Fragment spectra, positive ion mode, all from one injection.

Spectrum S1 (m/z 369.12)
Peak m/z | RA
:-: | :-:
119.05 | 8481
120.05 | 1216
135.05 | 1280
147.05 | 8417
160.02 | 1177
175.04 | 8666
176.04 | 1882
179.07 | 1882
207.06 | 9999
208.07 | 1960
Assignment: C17H21O9+; most likely C17H20O9 as [M+H]+. No structure assigned. Eluted at 5.7 min.

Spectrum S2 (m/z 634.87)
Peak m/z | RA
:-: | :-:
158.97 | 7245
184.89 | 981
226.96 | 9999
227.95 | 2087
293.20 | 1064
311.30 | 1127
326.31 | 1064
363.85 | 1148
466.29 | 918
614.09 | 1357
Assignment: Reads as inorganic or metal-containing ion. Eluted at 12.9 min.

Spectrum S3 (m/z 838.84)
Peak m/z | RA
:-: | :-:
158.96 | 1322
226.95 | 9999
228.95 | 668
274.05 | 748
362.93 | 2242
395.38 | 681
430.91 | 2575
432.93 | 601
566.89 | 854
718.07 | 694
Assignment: Probably not a sample metabolite as such: salt cluster ion, C12H8O20F6Na11+. A better scan would help confirm this. Eluted at 12.9 min.

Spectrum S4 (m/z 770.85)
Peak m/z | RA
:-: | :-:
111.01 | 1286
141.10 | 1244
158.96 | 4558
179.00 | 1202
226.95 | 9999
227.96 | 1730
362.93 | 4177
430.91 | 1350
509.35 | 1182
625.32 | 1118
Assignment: Probably not a sample metabolite as such: salt cluster ion, C11H7O18F6Na10+. A better scan would help confirm this. Eluted at 13.3 min.

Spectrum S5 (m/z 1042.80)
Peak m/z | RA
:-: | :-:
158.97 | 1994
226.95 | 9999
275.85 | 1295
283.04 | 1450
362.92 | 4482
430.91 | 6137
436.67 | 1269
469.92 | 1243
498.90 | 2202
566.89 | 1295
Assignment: Probably not a sample metabolite as such: salt cluster ion, C12H19O31P2Na14+. A better scan would help confirm this. Eluted at 13.4 min.

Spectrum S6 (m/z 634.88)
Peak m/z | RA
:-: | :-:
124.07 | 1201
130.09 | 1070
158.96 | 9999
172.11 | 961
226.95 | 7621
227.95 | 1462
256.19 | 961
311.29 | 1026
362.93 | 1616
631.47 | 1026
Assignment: Reads as inorganic or metal-containing ion. A better scan would help confirm this. Eluted at 13.7 min.

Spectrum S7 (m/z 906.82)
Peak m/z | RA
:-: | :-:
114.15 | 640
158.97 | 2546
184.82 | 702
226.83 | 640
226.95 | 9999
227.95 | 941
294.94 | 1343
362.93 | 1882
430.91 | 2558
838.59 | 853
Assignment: Probably not a sample metabolite as such: salt cluster ion, C13H13O26Na14+. A better scan would help confirm this. Eluted at 13.8 min.

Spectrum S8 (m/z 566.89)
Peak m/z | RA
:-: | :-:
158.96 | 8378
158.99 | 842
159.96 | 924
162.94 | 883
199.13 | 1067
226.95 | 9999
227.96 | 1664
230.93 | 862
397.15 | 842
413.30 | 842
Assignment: Probably not a sample metabolite as such: salt cluster ion, C8O8F12Na5+. Eluted at 13.9 min.

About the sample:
Species: Psychotria gracilenta
Acquired on: impact
Preparation in this study: Plant extracts analysed at 10x, 20x or 100x dilution by LC-MS/MS on a Bruker impact QTOF.
Run details: dose: 100x dilution; material: plant extract
Project: Psychotria Plant Extracts
Keywords: Psychotria, Plant
